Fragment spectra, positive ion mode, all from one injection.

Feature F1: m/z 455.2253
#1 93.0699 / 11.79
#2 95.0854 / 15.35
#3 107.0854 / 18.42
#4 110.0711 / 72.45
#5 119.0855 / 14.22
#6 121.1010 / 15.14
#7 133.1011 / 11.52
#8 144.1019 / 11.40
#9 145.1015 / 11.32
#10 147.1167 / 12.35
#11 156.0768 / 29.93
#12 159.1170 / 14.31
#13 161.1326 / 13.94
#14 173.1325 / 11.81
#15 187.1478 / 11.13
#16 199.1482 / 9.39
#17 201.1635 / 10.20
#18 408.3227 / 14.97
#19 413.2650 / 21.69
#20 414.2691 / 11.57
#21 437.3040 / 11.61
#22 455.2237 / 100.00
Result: Best ion formula, uncertain: C21H36NaO9+. This spectrum alone may not be enough to confirm it. Retention time: 262 s.
Peak assignments: 455.2237 C21H36NaO9+ (precursor); 201.1635 C15H21+; 199.1482 C15H19+; 187.1478 C14H19+; 173.1325 C13H17+; 161.1326 C12H17+; 159.1170 C12H15+; 147.1167 C11H15+; 145.1015 C11H13+; 133.1011 C10H13+; 121.1010 C9H13+; 119.0855 C9H11+; 107.0854 C8H11+; 95.0854 C7H11+; 93.0699 C7H9+

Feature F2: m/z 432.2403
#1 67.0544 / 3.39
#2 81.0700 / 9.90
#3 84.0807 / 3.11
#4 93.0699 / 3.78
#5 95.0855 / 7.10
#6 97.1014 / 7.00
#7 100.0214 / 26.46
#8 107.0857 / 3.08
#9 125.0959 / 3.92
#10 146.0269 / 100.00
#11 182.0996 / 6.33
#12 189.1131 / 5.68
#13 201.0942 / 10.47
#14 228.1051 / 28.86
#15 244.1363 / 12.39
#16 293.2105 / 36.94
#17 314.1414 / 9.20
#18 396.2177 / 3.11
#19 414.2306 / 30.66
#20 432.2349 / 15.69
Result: Best ion formula, uncertain: C21H38NO6S+. This scan alone may not settle the call. Retention time: 263 s.
Peak assignments: 414.2306 C21H36NO5S+ (H2O lost); 314.1414 C15H24NO4S+; 293.2105 C18H29O3+; 244.1363 C12H22NO2S+; 228.1051 C11H18NO2S+; 201.0942 C10H17O2S+; 182.0996 C10H16NS+; 146.0269 C5H8NO2S+; 100.0214 C4H6NS+; 97.1014 C7H13+; 95.0855 C7H11+; 81.0700 C6H9+

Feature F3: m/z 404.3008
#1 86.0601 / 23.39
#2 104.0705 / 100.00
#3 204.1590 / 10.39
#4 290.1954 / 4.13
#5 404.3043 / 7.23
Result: Best ion formula, uncertain: C21H42NO6+. This ion alone may not settle the call. Retention time: 263 s.
Peak assignments: 404.3043 C21H42NO6+ (precursor); 290.1954 C14H28NO5+; 204.1590 C10H22NO3+

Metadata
Organism: Mus musculus
Mass spectrometer: Q Exactive
Extract: methanol-water (1:1)
Sleep: ad libitum
Method: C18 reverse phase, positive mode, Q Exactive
Time: post stress
Treatment: MV
Latitude and longitude as deposited: 42.06 N, 87.67 W
Strain: C57BL/6N
Material: stool
Study: ONR Primary - Stool
Accession: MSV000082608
